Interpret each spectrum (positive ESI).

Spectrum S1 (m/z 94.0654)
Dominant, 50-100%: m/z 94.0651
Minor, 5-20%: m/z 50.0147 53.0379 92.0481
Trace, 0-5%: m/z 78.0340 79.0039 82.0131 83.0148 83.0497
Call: The ion is C6H8N+. This scan alone may not settle the call. (p = 0.98). Elutes at 542 s.
Peak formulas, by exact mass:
- 94.0651: C6H8N+ (precursor)
- 78.0340: C5H4N+ (CH4 lost)
- 53.0379: C4H5+ (C2H3N lost)
- 50.0147: C4H2+•

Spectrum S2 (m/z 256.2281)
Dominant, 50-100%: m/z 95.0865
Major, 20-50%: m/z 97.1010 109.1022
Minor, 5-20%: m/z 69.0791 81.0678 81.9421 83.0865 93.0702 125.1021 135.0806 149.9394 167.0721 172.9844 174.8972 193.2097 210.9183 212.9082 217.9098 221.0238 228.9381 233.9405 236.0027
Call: Best ion formula, uncertain: C15H30NO2+. This scan alone may not settle the call. Much of the strong signal is not assigned to this ion. Elutes at 538 s.

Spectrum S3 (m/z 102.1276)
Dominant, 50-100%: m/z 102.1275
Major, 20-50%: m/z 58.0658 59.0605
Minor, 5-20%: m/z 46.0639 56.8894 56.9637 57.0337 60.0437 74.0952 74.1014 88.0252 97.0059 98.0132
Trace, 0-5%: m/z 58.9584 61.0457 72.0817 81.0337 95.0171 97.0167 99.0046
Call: C6H16N+; most likely C6H15N as [M+H]+. No structure assigned. Elutes at 538 s.

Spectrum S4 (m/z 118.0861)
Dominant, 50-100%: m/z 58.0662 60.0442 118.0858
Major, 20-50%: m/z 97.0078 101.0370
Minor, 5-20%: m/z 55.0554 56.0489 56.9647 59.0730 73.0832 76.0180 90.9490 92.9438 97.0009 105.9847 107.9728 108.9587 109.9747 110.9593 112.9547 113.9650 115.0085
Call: The ion is C5H12NO2+. Elutes at 536 s.

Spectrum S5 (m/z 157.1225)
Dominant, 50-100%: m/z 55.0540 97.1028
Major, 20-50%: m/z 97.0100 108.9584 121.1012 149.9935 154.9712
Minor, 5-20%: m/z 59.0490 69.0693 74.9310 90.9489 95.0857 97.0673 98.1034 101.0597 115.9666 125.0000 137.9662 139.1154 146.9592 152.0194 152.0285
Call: The ion is C9H17O2+. Much of the strong signal is not assigned to this ion. Elutes at 547 s.

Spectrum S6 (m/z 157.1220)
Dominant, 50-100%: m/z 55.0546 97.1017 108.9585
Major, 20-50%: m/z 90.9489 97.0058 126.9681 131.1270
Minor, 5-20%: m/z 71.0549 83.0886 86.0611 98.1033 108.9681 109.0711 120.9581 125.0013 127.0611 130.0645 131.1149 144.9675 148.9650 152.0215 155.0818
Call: The ion is C9H17O2+. Much of the strong signal is not assigned to this ion. Elutes at 546 s.

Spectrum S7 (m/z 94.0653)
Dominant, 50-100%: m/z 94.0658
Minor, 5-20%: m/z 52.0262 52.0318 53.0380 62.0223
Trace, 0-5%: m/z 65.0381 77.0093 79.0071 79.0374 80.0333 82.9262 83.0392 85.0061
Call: The ion is C6H8N+. This scan alone may not settle the call. Elutes at 540 s.

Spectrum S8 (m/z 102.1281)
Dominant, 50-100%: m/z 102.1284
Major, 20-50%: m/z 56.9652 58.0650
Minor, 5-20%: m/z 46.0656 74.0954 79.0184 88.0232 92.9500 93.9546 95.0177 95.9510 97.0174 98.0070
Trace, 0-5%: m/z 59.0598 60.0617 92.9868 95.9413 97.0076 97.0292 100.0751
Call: The ion is C6H16N+. This scan alone may not settle the call. Elutes at 537 s.

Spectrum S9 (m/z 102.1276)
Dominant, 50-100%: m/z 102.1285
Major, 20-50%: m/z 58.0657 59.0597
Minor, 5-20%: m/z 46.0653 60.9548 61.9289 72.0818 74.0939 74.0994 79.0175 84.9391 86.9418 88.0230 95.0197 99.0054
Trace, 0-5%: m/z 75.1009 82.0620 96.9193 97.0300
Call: C6H16N+; most likely C6H15N as [M+H]+. No structure assigned. Elutes at 539 s.

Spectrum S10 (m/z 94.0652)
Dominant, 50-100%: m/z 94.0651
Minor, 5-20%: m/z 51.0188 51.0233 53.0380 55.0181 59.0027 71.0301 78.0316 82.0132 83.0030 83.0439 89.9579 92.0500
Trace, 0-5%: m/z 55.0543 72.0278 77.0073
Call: Best ion formula, uncertain: C6H8N+. Elutes at 539 s.

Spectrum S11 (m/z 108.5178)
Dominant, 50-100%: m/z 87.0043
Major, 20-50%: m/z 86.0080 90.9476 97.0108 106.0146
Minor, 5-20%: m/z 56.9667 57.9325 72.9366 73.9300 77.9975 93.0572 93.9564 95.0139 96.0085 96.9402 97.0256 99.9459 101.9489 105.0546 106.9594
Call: No confident formula. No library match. Elutes at 548 s.

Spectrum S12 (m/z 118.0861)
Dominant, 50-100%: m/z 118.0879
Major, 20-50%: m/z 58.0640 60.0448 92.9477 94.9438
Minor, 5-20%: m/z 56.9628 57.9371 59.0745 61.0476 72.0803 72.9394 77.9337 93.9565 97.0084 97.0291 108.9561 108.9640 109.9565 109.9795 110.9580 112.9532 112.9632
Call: Neutral losses: CH2O2 to 72.0803, C2H4O2 to 58.0640. No confident formula. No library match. Elutes at 546 s.

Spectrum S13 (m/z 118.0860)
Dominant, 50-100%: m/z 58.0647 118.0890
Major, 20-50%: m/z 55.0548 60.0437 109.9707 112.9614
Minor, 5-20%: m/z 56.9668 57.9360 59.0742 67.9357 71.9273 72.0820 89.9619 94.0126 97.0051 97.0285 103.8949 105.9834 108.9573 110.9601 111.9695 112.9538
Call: Neutral losses: C2H4O2 to 58.0647. Candidate ion formulas, none certain: C5H12NO2+ 0.11. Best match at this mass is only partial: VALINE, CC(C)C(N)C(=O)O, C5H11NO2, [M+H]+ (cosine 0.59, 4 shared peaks). Elutes at 542 s.

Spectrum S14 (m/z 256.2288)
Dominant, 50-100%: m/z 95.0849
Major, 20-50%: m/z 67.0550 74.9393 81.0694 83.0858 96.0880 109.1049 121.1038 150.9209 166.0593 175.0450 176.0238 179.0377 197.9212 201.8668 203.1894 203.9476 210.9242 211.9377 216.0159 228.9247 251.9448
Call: No confident formula. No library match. Elutes at 537 s.

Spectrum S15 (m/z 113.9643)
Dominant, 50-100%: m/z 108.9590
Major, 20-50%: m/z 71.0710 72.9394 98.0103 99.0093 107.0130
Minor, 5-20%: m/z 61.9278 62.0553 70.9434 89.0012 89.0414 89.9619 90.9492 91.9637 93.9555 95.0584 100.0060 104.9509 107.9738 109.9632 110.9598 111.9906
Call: Likely inorganic or metal-containing ion. This scan alone may not settle the call. (p = 0.61). Elutes at 542 s.

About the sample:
Instrument: UHPLC-ESI-MS qTof
Run type: blank
Title: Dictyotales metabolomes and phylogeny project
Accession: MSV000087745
